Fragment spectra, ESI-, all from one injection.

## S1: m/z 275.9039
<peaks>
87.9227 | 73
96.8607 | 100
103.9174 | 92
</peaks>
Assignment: Reads as inorganic or metal-containing ion. This scan alone may not settle the call. Collision energy 30.

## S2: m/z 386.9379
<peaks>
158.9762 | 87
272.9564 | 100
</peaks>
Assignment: Reads as inorganic or metal-containing ion. This scan alone may not settle the call. Collision energy 30.

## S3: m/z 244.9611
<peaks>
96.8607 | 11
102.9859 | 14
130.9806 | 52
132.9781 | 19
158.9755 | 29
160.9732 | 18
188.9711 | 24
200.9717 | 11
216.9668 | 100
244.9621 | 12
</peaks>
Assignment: Reads as inorganic or metal-containing ion. Collision energy 30.

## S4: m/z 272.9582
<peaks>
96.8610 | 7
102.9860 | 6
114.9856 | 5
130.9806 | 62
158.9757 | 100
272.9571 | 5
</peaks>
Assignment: Reads as inorganic or metal-containing ion. Collision energy 30.

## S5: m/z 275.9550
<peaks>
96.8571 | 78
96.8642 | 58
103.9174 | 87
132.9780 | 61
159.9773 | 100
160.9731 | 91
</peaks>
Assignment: Reads as inorganic or metal-containing ion. Collision energy 30.

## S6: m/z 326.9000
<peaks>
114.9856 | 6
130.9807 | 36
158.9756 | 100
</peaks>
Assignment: Reads as inorganic or metal-containing ion. Collision energy 30.

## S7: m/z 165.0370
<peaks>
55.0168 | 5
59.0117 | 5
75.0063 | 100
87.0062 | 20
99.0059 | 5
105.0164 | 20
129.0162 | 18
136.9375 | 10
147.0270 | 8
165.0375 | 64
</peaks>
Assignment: Neutral losses: 2 H2O to 129.0162, C2H4O2 to 105.0164. Collision energy 30.

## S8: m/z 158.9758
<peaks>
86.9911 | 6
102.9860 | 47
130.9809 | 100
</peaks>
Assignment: Reads as magnesium adduct ion (MgC3H3O6-). Collision energy 30.

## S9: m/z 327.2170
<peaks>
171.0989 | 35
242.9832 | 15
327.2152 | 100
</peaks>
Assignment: The ion is C18H31O5-. This scan alone may not settle the call. Collision energy 30.

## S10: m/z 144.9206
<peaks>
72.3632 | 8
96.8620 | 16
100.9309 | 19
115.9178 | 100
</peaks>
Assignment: Reads as inorganic or metal-containing ion. This scan alone may not settle the call. Collision energy 30.

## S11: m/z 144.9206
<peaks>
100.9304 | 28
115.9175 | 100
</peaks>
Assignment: Reads as inorganic or metal-containing ion. Collision energy 30.

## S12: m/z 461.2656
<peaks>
96.8603 | 16
279.2304 | 100 (C18H31O2-)
</peaks>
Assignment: Ion C23H42O7P-, likely [M-H]- of C23H43O7P; structure open. Likely class: Glycerophospholipids. This scan alone may not settle the call. Collision energy 30.
Structure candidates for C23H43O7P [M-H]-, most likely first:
  CCCCCC=CCC=CCCCCCCCC(=O)OCC(O)COP(=O)(O)OCC 0.45
  CCCCCC=CCC=CCCCCCCCC(=O)OC(CO)COP(=O)(O)OCC (in silico) 0.04
  other 0.51
